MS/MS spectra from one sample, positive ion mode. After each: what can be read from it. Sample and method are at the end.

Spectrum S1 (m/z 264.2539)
#1 57.0705/30 [C4H9+]
#2 71.0859/27 [C5H11+ loss of C9H23NO3]
#3 81.0703/8 [C6H9+ loss of C8H25NO3]
#4 82.9451/11
#5 85.1014/22 [C6H13+ loss of C8H21NO3]
#6 89.0599/70
#7 107.0704/71 [C4H11O3+ loss of C10H23N]
#8 128.9537/100
#9 153.8342/6
#10 169.1336/8
#11 192.9576/7
#12 247.2271/16 [C14H31O3+ loss of NH3]
ID: Likely formula C14H30O3 ([M+NH4]+, ion C14H34NO3+). (p = 0.98). Observed at 5.3 min.
Structure candidates for C14H30O3 [M+NH4]+, most likely first: 2-(2-decoxyethoxy)ethanol, CCCCCCCCCCOCCOCCO 0.40 | 2-[2-(8-methylnonoxy)ethoxy]ethanol, CC(C)CCCCCCCOCCOCCO 0.09 | 2-[2-(7-methylnonoxy)ethoxy]ethanol, CCC(C)CCCCCCOCCOCCO 0.04 | 2-[2-(3-methylnonoxy)ethoxy]ethanol, CCCCCCC(C)CCOCCOCCO 0.03 | none of these 0.44

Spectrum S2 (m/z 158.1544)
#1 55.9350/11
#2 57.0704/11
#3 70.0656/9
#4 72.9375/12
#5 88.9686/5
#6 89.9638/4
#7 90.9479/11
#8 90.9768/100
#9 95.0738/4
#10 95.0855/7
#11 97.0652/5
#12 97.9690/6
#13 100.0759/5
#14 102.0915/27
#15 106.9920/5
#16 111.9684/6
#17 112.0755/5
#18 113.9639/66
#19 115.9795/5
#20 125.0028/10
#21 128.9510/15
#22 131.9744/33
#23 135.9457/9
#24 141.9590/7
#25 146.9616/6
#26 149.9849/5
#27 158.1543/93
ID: Best ion formula, uncertain: C9H20NO+. This scan alone may not settle the call. Some main peaks are unassigned, so the spectrum may be mixed. Observed at 4.6 min.

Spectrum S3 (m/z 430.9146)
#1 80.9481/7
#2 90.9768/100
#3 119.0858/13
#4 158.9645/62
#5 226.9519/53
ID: Reads as salt cluster ion (C6H6O12Na7+). (p = 0.84). Observed at 5.7 min.

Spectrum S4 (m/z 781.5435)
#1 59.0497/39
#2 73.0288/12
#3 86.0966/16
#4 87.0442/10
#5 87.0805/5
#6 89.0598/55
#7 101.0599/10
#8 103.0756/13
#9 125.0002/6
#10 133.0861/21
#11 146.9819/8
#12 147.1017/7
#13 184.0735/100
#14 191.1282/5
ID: Fragments with one fitting formula: 89.0598 C4H9O2+, 87.0442 C4H7O2+, 86.0966 C5H12N+, 73.0288 C3H5O2+, 59.0497 C3H7O+. Observed at 7.1 min.

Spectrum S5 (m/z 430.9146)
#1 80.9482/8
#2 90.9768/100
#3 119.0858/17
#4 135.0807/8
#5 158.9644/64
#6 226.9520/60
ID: Reads as salt cluster ion (C6H6O12Na7+). (p = 0.84). Observed at 6.4 min.

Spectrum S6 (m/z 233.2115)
#1 57.0704/19 [C4H9+ loss of C9H20O3]
#2 59.0601/4
#3 61.9368/5
#4 71.0860/25 [C5H11+ loss of C8H18O3]
#5 73.0288/100 [C3H5O2+ loss of C10H24O]
#6 74.0321/5
#7 85.1014/9 [C6H13+ loss of C7H16O3]
#8 89.0598/25
#9 96.9220/13
#10 97.0652/5 [C6H9O+ loss of C7H20O2]
#11 97.9036/5
#12 107.0703/16 [C4H11O3+ loss of C9H18]
#13 109.0286/5
#14 114.8488/5
#15 155.0706/10
#16 164.9204/7
#17 173.0811/13
#18 188.0919/46
#19 217.1074/26
#20 217.7827/6
ID: Best ion formula, uncertain: C13H29O3+. (p = 0.69). Observed at 4.9 min.
Structure candidates for C13H28O3 [M+H]+, most likely first: 2-(2-nonoxyethoxy)ethanol, CCCCCCCCCOCCOCCO 0.34 | 2-[2-(7-methyloctoxy)ethoxy]ethanol, CC(C)CCCCCCOCCOCCO 0.06 | none of these 0.60

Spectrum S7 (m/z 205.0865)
#1 57.0704/11 [C4H9+ loss of C8H4O3]
#2 73.0288/10 [C3H5O2+ loss of C9H8O]
#3 80.9482/9
#4 90.9767/10
#5 124.1009/4
#6 149.0236/100 [C8H5O3+ loss of C4H8]
#7 150.0269/8
ID: Ion formula C12H13O3+; adduct and structure open. (p = 1.00). Observed at 5.7 min.
Structure candidates for C12H14O4 [M+H-H2O]+, most likely first: Diethyl phthalate, CCOC(=O)c1ccccc1C(=O)OCC 0.30 | Monobutyl phthalate, CCCCOC(=O)c1ccccc1C(=O)O 0.06 | none of these 0.64

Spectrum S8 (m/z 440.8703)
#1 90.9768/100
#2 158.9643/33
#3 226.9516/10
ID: Reads as inorganic or metal-containing ion. (p = 0.80). Observed at 5.3 min.

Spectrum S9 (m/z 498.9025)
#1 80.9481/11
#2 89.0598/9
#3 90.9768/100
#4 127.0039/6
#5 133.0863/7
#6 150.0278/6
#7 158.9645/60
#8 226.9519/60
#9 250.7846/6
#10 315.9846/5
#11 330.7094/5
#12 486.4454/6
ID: Reads as salt cluster ion (C7H3O10F6Na6+). (p = 0.96). Observed at 5.6 min.

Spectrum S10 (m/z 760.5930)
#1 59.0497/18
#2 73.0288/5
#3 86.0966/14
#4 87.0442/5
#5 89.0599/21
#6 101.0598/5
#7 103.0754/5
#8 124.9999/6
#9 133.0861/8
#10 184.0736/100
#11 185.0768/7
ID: Fragments with one fitting formula: 89.0599 C4H9O2+, 87.0442 C4H7O2+, 86.0966 C5H12N+, 59.0497 C3H7O+. Observed at 6.7 min.

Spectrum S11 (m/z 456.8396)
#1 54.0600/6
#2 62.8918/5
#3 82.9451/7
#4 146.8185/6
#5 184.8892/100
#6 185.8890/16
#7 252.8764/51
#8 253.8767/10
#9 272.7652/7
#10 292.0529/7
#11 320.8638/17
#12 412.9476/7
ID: Reads as inorganic or metal-containing ion. (p = 0.80). Observed at 6.7 min.

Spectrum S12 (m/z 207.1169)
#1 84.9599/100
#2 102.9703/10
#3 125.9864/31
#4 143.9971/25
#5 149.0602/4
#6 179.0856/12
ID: Ion formula C16H15+; adduct and structure open. This scan alone may not settle the call. Some main peaks are unassigned, so the spectrum may be mixed. Observed at 5.3 min.

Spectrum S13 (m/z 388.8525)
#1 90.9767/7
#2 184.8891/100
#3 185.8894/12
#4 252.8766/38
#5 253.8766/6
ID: Reads as inorganic or metal-containing ion. (p = 0.80). Observed at 6.7 min.

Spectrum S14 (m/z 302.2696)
#1 62.9120/4
#2 69.0703/4 [C5H9+]
#3 73.0288/11 [C3H5O2+]
#4 88.0758/12 [C4H10NO+]
#5 90.9768/33
#6 95.0856/6 [C7H11+]
#7 99.0445/5 [C5H7O2+]
#8 149.1335/5 [C11H17+ loss of C6H19NO3]
#9 167.1070/6
#10 169.0863/6
#11 256.2639/24 [C16H34NO+ loss of CH2O2]
#12 302.2694/100 [precursor]
ID: Likely formula C17H35NO3 ([M+H]+, ion C17H36NO3+). This scan alone may not settle the call. (p = 0.73). Observed at 4.3 min.
Structure candidates for C17H32O3 [M+NH4]+, most likely first: 2-tetradecyloxirane-2-carboxylic acid, CCCCCCCCCCCCCCC1(C(=O)O)CO1 0.11 | none of these 0.89

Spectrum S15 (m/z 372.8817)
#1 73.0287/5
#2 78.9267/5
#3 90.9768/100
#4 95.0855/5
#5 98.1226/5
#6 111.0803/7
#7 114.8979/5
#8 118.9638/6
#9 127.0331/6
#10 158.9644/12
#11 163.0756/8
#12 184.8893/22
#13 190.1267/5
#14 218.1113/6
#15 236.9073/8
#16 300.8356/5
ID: Reads as inorganic or metal-containing ion. (p = 0.80). Observed at 6.9 min.

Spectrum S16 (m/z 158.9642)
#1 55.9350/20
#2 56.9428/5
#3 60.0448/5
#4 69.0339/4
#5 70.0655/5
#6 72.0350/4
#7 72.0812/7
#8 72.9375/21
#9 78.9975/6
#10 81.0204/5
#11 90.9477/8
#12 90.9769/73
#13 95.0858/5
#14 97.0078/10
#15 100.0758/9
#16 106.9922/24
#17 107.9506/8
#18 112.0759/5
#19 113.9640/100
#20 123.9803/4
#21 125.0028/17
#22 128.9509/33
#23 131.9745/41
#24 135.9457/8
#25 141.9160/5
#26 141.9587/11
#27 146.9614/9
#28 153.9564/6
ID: Reads as inorganic or metal-containing ion. (p = 0.80). Observed at 3.4 min.

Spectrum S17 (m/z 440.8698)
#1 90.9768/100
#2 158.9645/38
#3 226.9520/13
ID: Reads as inorganic or metal-containing ion. (p = 0.80). Observed at 6.1 min.

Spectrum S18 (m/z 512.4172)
#1 53.9566/6
#2 62.0648/6
#3 65.0620/7
#4 73.0650/6 [C4H9O+]
#5 87.0442/11 [C4H7O2+]
#6 89.0599/100 [C4H9O2+]
#7 90.9768/10
#8 94.0756/6
#9 117.0017/6
#10 133.0861/58 [C6H13O3+]
#11 158.9644/11
#12 176.1883/7
#13 177.1125/15 [C8H17O4+]
#14 180.8909/7
#15 183.0831/6
#16 192.8158/6
#17 214.1459/7
#18 227.8356/7
#19 264.9616/6
#20 272.0828/6
#21 321.7961/7
#22 327.2011/15 [C14H31O8+ loss of C12H27N]
#23 419.6859/8
ID: Likely formula C26H54O8 ([M+NH4]+, ion C26H58NO8+). This scan alone may not settle the call. (p = 0.73). Observed at 6.1 min.
Structure candidates for C26H54O8 [M+NH4]+, most likely first: Dodecylheptaglycol, CCCCCCCCCCCCOCCOCCOCCOCCOCCOCCOCCO 0.34 | none of these 0.66

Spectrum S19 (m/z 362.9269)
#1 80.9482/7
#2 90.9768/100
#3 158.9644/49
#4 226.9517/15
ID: Reads as salt cluster ion (C5H5O10Na6+). (p = 0.94). Observed at 5.5 min.

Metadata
Acquired on: Q Exactive
Run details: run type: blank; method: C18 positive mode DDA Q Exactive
Study: Maternal Infant Mouse Antibiotics
Tags: antibiotics, milk
